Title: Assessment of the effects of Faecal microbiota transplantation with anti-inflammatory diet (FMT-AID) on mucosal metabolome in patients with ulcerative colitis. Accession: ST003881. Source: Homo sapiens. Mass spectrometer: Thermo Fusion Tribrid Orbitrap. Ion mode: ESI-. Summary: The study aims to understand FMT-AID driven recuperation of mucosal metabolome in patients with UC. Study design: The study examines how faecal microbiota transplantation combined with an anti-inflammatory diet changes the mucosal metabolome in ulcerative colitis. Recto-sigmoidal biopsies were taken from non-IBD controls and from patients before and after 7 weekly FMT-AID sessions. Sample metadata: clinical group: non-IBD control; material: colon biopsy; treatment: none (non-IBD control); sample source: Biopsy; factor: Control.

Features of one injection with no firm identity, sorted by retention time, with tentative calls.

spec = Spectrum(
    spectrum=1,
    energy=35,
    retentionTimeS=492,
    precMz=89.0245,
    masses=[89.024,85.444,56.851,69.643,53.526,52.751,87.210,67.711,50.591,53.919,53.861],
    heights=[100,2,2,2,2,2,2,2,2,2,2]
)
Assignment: Composition C3H5O3-; not identified further. A better scan would help confirm this.

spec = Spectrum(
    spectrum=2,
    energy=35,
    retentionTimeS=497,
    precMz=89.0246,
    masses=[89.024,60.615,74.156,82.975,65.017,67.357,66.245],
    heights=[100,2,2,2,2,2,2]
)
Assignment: Composition C3H5O3-; not identified further. A better scan would help confirm this.

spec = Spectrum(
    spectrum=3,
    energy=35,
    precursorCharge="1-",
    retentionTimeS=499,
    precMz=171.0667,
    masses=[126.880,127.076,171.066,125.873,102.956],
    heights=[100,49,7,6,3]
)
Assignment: C8H11O4-; most likely C8H12O4 as [M-H]-. No structure assigned. Much of the strong signal is not assigned to this ion.

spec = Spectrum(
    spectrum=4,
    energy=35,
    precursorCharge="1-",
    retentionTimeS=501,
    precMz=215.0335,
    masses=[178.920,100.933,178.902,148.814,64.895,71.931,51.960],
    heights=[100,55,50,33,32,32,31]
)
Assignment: Ion formula probably C5H12O7P-. Much of the strong signal is not assigned to this ion.

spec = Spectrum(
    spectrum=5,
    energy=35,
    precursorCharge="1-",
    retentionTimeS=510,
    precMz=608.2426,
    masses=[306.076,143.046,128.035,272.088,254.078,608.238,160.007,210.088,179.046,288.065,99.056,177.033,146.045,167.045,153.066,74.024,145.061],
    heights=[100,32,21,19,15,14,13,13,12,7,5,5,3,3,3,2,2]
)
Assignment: Not annotated.

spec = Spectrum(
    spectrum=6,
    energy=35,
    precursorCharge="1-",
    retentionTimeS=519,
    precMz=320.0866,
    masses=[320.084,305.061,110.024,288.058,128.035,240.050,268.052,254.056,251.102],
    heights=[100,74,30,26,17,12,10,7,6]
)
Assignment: Losses from the precursor: CH4O to 288.058.

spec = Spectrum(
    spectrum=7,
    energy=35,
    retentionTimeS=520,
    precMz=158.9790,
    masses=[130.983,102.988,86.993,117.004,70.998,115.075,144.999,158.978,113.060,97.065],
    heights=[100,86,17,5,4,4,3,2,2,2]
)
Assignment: Reads as magnesium adduct ion (MgC3H3O6-). (p = 0.86)

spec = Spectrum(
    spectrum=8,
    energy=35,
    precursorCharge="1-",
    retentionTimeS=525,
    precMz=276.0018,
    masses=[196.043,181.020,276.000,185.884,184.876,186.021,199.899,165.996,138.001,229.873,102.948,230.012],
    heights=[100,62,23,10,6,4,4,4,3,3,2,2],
    ann=["C9H10NO2S- loss of SO3","C8H7NO2S-•","C9H10NO5S2- precursor","","","","","","","","",""]
)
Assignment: [M-H]- of C9H11NO5S2; a weak lead is 3-(methylthio)acetaminophen sulfate, CSc1cc(NC(C)=O)ccc1OS(=O)(=O)O or something close to it. Likely class: Organic sulfuric acids and derivatives. (p = 0.53).
Chance of each structure for C9H11NO5S2 [M-H]-: 41% 3-(methylthio)acetaminophen sulfate, CSc1cc(NC(C)=O)ccc1OS(=O)(=O)O | 59% none of these

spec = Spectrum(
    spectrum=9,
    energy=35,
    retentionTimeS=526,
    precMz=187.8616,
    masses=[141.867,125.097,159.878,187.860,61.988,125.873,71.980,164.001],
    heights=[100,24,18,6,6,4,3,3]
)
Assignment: Likely inorganic or metal-containing ion. (p = 0.80)

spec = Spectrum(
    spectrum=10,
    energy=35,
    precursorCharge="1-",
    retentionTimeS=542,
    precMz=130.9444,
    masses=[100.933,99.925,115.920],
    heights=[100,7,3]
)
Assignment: Likely inorganic or metal-containing ion. (p = 0.80)

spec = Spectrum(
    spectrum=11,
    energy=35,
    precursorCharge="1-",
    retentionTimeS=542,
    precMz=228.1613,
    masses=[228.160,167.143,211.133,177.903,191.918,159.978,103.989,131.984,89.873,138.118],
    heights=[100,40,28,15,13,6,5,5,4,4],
    ann=["C12H22NO3- precursor","C11H19O- loss of CH3NO2","C12H19O3- loss of NH3","","","","","","",""]
)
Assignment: Composition C12H22NO3-; not identified further. A better scan would help confirm this. (p = 0.94)

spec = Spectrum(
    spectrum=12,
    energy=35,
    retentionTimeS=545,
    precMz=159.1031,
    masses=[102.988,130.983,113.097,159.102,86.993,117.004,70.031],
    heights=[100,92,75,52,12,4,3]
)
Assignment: Ion formula probably C8H15O3-. Much of the strong signal is not assigned to this ion. The spectrum may be mixed.

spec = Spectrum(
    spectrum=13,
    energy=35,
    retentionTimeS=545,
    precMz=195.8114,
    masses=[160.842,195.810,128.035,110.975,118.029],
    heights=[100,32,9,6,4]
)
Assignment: Likely inorganic or metal-containing ion. (p = 0.65)

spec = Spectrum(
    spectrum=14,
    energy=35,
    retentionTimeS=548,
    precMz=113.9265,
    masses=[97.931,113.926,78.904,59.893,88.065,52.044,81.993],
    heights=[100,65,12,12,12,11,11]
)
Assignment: Likely inorganic or metal-containing ion. (p = 0.65)

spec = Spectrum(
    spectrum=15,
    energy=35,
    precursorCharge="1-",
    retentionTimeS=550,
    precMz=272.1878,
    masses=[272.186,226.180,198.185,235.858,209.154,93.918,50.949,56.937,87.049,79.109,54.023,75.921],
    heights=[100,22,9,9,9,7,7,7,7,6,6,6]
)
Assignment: Ion formula probably C14H26NO4-.
